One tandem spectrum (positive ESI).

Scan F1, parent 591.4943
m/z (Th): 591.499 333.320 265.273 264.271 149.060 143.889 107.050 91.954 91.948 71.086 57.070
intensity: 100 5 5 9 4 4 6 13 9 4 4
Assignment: Composition C35H68NaO5+; not identified further. A better scan would help confirm this. Retention 867 s. Collision energy 27.5.

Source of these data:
Instrument: Thermo Q Exactive Orbitrap
Run type: pooled QC
This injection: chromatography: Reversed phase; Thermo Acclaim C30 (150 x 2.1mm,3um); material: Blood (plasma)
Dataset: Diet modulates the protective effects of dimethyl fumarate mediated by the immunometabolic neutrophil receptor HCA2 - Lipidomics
